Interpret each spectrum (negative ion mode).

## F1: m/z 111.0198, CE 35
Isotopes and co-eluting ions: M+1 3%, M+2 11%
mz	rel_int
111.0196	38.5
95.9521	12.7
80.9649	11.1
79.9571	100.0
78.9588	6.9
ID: Likely inorganic or metal-containing ion. Confidence 0.80. Elutes at 711 s.

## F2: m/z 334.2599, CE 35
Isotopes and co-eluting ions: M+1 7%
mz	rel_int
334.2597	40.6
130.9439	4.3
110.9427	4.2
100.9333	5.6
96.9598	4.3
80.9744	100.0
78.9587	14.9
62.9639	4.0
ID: Likely formula C18H39O3P ([M-H]-, ion C18H38O3P-). What was isolated is the M+1 isotope of that ion. Confidence 0.88. Elutes at 711 s.

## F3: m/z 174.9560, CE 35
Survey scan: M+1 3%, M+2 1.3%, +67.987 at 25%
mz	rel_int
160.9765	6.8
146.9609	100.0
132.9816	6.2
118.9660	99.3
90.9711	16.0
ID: Likely calcium adduct ion: CaC3H3O6-. Confidence 0.89. Elutes at 712 s.

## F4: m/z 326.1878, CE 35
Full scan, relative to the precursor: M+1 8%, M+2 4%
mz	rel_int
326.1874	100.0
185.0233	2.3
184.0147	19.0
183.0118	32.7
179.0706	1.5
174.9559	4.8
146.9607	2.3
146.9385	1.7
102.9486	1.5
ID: Tentatively 4-dodecan-6-ylbenzenesulfonic acid, CCCCCCC(CCCCC)c1ccc(S(=O)(=O)O)cc1 or a related isomer (C18H30O3S, [M-H]-). Class: Benzene and substituted derivatives. What was isolated is the M+1 isotope of that ion. Confidence 0.51. Elutes at 712 s.

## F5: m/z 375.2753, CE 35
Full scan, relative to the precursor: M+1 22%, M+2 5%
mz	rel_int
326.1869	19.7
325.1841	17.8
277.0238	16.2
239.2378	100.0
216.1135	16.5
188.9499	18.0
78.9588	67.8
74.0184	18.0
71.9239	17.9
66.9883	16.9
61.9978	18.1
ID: Ion formula C20H39O6-; adduct and structure open. Much of the strong signal is not assigned to this ion. Elutes at 712 s.

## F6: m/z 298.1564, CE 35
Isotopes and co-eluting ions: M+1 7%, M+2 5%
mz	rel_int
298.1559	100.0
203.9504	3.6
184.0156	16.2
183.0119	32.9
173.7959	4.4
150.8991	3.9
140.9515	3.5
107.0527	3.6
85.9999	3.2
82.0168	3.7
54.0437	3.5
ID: Ion formula C16H25O3S-; adduct and structure open. What was isolated is the M+1 isotope of that ion. Elutes at 713 s.

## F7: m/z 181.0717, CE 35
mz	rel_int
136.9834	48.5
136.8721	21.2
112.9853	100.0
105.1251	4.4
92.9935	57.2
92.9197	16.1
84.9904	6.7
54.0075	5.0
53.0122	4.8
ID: Ion formula probably C6H13O6-. Much of the strong signal is not assigned to this ion. The spectrum may be mixed. Elutes at 713 s.

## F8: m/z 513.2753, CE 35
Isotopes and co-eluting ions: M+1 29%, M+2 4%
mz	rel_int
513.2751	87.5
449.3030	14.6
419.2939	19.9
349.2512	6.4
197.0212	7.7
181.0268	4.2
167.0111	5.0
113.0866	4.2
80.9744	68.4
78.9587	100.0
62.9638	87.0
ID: Formula candidates: C23H47O8P2- (score 0.90, explains 81%). If C23H47O8P2-: main product ions: 349.2512 C18H38O4P-, 181.0268 C5H10O5P-, 167.0111 C4H8O5P-, 80.9744 H2O3P-, 78.9587 O3P-. Elutes at 713 s.

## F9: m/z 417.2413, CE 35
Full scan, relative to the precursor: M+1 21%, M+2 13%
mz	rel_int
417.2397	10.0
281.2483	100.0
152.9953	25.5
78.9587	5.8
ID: Tentatively CPA(18:1(9Z)/0:0), CCCCCCCCC=CCCCCCCCC(=O)OCC1COP(=O)(O)O1 or a related isomer (C21H39O6P, [M-H]-). Class: Glycerophospholipids. Confidence 0.66. Elutes at 713 s.
Fragment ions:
  78.9587 O3P-
  152.9953 C3H6O5P-
  281.2483 C18H33O2-
  417.2397 C21H38O6P- (precursor)
Structure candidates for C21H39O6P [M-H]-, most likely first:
  CPA(18:1(9Z)/0:0), CCCCCCCCC=CCCCCCCCC(=O)OCC1COP(=O)(O)O1 66%
  other 34%

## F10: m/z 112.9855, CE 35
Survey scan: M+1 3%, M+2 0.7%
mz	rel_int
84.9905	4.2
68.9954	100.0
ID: [M-H]- of C2HF3O2, probably Trifluoroacetic acid, O=C(O)C(F)(F)F. Class: Carboxylic acids and derivatives. Confidence 0.81. Elutes at 714 s.
Fragment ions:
  68.9954 CF3- loss of CO2
  84.9905 CF3O- loss of CO
Structure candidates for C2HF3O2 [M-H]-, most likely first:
  Trifluoroacetic acid, O=C(O)C(F)(F)F 81%
  other 19%

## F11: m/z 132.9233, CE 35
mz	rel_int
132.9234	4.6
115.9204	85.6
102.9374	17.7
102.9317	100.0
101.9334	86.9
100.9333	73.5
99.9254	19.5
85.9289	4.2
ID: Likely inorganic or metal-containing ion. Confidence 0.80. Elutes at 714 s.

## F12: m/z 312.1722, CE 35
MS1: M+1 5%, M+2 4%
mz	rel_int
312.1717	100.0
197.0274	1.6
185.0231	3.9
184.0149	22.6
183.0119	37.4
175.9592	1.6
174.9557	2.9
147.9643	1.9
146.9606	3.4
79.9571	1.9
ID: Likely formula C17H28O3S ([M-H]-, ion C17H27O3S-). Class: Benzene and substituted derivatives. What was isolated is the M+1 isotope of that ion. Confidence 0.93. Elutes at 714 s.

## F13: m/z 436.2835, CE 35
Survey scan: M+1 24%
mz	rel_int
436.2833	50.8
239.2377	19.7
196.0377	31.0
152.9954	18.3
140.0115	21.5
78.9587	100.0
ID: Tentatively the lipid LPE O-16:1 (C21H44NO6P, [M-H]-). Confidence 0.51. Elutes at 714 s.
Fragment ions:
  78.9587 O3P-
  140.0115 C2H7NO4P-
  152.9954 C3H6O5P-
  196.0377 C5H11NO5P-
  239.2377 C16H31O-
  436.2833 C21H43NO6P- (precursor)

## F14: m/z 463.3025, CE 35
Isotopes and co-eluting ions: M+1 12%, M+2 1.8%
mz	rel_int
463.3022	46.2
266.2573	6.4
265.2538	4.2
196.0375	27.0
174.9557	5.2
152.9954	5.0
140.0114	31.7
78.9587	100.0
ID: Probably LPE O-18:2, C23H46NO6P, as [M-H]-. What was isolated is the M+1 isotope of that ion. Confidence 0.73. Elutes at 715 s.

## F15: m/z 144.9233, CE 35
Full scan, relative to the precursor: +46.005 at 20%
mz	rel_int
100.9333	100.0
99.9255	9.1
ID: Likely inorganic or metal-containing ion. Confidence 0.80. Elutes at 716 s.

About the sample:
Sample origin: Homo sapiens
MS platform: Thermo Fusion Tribrid Orbitrap
Treatment: after FMT-AID
Clinical group: ulcerative colitis
Material: colon biopsy
This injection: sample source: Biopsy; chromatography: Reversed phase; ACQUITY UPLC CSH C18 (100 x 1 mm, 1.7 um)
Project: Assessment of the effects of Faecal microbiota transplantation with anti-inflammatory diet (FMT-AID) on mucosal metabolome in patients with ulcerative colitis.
